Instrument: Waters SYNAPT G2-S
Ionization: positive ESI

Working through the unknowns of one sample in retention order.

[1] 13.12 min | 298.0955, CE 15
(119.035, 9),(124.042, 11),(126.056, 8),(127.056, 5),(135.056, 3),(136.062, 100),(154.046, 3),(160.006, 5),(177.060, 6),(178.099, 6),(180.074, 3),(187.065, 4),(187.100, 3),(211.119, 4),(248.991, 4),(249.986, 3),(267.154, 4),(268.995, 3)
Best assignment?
Best ion formula, uncertain: C11H16N5O3S+. Confidence 0.59.
Chance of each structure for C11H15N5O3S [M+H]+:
  CSC1C(O)C(CO)OC1n1cnc2c(N)ncnc21 0.08
  CC1(n2cnc3c(N)ncnc32)OC(CO)C(O)C1S 0.05
  5'-methylthioadenosine, CSCC1OC(n2cnc3c(N)ncnc32)C(O)C1O 0.03
  none of these 0.84
Fragment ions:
  m/z 160.006 C5H6NO3S+
  m/z 136.062 C5H6N5+
  m/z 126.056 C6H8NO2+
  m/z 124.042 C3H10NO2S+
  m/z 119.035 C5H3N4+

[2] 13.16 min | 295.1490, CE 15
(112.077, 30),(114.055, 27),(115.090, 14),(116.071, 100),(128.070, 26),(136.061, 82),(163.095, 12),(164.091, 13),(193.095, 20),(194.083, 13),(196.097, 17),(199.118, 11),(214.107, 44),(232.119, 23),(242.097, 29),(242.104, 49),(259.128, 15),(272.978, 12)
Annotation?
Best ion formula, uncertain: C11H23N2O7+. This scan alone may not settle the call. Confidence 0.78.
Chance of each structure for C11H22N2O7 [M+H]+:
  NC(CCCNCC1(O)OCC(O)C(O)C1O)C(=O)O 0.04
  NC(CCCNCC1(O)OC(CO)C(O)C1O)C(=O)O (in silico) 0.03
  NC(CCCNCC(=O)C(O)C(O)C(O)CO)C(=O)O (in silico) 0.03
  none of these 0.90
Fragment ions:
  m/z 259.128 C11H19N2O5+ loss of 2 H2O
  m/z 232.119 C10H18NO5+ loss of CH5NO2
  m/z 214.107 C10H16NO4+ loss of CH7NO3
  m/z 196.097 C10H14NO3+ loss of CH9NO4
  m/z 136.061 C4H10NO4+
  m/z 128.070 C6H10NO2+
  m/z 116.071 C5H10NO2+
  m/z 114.055 C5H8NO2+

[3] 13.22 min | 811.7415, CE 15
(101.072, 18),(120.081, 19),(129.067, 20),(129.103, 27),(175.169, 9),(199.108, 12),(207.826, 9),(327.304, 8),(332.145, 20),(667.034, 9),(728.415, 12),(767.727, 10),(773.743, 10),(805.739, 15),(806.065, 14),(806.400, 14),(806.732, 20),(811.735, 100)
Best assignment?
By mass alone: 129.103 C6H13N2O+, 120.081 C8H10N+. The spectrum may be mixed.

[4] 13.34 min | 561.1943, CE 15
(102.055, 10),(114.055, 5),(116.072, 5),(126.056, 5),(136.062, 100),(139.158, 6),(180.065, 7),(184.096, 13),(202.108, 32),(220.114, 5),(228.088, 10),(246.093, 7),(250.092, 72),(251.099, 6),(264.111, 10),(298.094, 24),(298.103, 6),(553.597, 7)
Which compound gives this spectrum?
By mass alone: 114.055 C5H8NO2+, 102.055 C4H8NO2+.

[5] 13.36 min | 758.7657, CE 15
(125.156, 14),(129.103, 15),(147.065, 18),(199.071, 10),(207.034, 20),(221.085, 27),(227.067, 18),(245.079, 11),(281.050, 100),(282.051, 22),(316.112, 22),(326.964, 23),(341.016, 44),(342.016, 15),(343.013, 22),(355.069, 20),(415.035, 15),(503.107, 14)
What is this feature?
By mass alone: 129.103 C6H13N2O+. The spectrum may be mixed.

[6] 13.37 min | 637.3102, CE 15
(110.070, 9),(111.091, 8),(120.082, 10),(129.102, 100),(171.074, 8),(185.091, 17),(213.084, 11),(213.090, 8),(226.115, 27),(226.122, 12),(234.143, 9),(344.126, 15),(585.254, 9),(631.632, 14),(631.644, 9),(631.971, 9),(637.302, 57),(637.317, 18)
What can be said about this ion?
By mass alone: 129.102 C6H13N2O+, 120.082 C8H10N+, 111.091 C6H11N2+. The spectrum may be mixed.

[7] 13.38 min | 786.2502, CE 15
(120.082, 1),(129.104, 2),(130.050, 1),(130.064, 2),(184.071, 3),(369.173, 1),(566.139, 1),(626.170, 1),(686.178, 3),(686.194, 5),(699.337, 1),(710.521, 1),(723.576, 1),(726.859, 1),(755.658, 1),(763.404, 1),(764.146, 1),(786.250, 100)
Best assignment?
By mass alone: 130.050 C5H8NO3+, 120.082 C8H10N+. The spectrum may be mixed.

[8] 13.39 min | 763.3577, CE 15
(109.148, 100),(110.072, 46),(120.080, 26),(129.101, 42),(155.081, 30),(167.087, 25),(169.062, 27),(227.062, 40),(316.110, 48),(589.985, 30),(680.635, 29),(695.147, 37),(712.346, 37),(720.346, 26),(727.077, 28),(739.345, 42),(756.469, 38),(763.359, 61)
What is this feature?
By mass alone: 167.087 C13H11+, 120.080 C8H10N+. The spectrum may be mixed.

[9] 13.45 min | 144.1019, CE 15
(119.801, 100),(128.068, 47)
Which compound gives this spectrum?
Best ion formula, uncertain: C7H14NO2+. This scan alone may not settle the call. Much of the strong signal is not assigned to this ion.

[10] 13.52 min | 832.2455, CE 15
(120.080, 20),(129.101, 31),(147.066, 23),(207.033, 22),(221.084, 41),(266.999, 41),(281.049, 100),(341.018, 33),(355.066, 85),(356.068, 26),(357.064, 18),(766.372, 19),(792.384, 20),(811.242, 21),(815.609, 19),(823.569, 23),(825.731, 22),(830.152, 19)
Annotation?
By mass alone: 120.080 C8H10N+. The spectrum may be mixed.

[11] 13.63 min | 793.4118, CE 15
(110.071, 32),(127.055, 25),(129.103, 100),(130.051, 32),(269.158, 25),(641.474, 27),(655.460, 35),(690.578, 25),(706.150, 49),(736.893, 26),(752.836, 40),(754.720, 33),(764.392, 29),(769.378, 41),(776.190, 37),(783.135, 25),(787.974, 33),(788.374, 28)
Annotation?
By mass alone: 129.103 C6H13N2O+, 127.055 C10H7+, 110.071 C5H8N3+. The spectrum may be mixed.

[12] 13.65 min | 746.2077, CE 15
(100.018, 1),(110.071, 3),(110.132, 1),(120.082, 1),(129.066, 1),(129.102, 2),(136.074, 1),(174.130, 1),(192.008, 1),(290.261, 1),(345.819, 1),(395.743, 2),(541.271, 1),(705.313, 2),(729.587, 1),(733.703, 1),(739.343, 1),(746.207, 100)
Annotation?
By mass alone: 129.066 C5H9N2O2+, 110.071 C5H8N3+. The spectrum may be mixed.

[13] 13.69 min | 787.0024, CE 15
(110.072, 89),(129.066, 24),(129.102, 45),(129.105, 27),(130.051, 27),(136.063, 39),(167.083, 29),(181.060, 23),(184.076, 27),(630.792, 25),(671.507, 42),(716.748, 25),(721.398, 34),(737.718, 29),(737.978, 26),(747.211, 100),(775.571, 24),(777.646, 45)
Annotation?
By mass alone: 129.066 C5H9N2O2+. The spectrum may be mixed.

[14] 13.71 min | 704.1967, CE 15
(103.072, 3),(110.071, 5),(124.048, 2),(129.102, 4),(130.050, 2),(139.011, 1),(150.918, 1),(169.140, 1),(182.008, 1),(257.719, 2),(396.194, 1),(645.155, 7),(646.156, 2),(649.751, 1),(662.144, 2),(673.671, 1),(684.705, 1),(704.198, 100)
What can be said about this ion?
By mass alone: 130.050 C5H8NO3+, 110.071 C5H8N3+. The spectrum may be mixed.

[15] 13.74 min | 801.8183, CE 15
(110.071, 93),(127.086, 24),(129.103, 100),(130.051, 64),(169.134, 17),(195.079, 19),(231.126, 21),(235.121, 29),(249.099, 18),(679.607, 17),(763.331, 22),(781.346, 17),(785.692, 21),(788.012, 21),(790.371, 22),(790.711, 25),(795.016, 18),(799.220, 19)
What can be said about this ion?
By mass alone: 130.051 C5H8NO3+, 129.103 C6H13N2O+, 110.071 C5H8N3+. The spectrum may be mixed.

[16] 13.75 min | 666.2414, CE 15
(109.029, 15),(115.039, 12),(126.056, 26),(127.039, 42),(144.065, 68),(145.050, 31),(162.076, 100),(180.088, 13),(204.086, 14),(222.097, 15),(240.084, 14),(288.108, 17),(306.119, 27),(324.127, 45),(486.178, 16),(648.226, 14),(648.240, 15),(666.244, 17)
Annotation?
Best ion formula, uncertain: C24H44NO20+. Confidence 0.63. The spectrum may be mixed.
Fragment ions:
  m/z 666.244 precursor
  m/z 306.119 C12H20NO8+
  m/z 288.108 C12H18NO7+
  m/z 222.097 C8H16NO6+
  m/z 204.086 C8H14NO5+
  m/z 180.088 C6H14NO5+
  m/z 162.076 C6H12NO4+
  m/z 145.050 C6H9O4+
  m/z 144.065 C6H10NO3+
  m/z 127.039 C6H7O3+
  m/z 126.056 C6H8NO2+
  m/z 115.039 C5H7O3+
  m/z 109.029 C6H5O2+

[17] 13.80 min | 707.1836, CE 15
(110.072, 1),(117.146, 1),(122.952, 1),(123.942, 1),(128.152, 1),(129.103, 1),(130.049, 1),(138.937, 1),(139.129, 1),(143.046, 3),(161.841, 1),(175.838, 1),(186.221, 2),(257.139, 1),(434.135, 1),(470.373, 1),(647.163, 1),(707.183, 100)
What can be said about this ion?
By mass alone: 129.103 C6H13N2O+. The spectrum may be mixed.

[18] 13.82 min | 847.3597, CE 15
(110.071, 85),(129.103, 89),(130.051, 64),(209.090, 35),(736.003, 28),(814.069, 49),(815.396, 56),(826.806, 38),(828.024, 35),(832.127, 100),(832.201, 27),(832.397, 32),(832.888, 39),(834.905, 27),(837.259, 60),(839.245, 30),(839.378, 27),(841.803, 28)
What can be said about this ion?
By mass alone: 130.051 C5H8NO3+, 129.103 C6H13N2O+, 110.071 C5H8N3+. The spectrum may be mixed.

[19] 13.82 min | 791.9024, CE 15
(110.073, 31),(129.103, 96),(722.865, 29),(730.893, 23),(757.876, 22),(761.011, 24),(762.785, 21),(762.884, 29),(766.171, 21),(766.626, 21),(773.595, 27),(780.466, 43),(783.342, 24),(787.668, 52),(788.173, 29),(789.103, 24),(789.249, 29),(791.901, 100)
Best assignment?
By mass alone: 129.103 C6H13N2O+. The spectrum may be mixed.

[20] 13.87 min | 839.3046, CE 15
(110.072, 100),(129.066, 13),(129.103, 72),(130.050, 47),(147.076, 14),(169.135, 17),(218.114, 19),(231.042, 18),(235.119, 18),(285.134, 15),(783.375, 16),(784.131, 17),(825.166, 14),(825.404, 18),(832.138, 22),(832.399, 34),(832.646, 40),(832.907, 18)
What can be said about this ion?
By mass alone: 169.135 C9H17N2O+, 147.076 C5H11N2O3+, 130.050 C5H8NO3+, 129.103 C6H13N2O+. The spectrum may be mixed.

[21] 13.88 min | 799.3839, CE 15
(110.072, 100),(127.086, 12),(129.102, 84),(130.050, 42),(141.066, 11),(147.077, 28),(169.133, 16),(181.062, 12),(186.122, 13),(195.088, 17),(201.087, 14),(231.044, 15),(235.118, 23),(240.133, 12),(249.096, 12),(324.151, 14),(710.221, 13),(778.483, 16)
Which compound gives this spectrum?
By mass alone: 147.077 C5H11N2O3+, 141.066 C6H9N2O2+, 130.050 C5H8NO3+. The spectrum may be mixed.

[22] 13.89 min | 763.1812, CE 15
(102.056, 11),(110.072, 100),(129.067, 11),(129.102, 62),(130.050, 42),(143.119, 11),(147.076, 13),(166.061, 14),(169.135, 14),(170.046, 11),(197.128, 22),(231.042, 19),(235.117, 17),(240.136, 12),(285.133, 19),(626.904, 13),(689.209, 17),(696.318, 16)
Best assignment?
By mass alone: 143.119 C7H15N2O+, 130.050 C5H8NO3+, 102.056 C4H8NO2+. The spectrum may be mixed.

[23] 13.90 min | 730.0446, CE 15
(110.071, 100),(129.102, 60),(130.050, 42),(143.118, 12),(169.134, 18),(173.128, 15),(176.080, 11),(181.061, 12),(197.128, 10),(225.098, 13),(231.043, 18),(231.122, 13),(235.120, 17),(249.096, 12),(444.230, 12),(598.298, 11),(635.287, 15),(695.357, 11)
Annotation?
By mass alone: 169.134 C9H17N2O+, 130.050 C5H8NO3+, 110.071 C5H8N3+. The spectrum may be mixed.

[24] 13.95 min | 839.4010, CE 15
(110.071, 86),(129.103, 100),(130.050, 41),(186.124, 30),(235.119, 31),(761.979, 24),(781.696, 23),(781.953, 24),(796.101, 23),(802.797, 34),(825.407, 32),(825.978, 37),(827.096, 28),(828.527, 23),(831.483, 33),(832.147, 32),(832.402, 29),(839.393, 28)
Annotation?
By mass alone: 130.050 C5H8NO3+, 129.103 C6H13N2O+, 110.071 C5H8N3+. The spectrum may be mixed.

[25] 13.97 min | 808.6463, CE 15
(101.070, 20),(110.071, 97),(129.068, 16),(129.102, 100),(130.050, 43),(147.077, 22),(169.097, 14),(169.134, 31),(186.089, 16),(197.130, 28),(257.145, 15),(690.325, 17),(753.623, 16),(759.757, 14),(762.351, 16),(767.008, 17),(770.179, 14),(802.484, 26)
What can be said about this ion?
Reads as multiply charged ion. Another ion of the same compound would help confirm this. Confidence 0.90. The spectrum may be mixed.
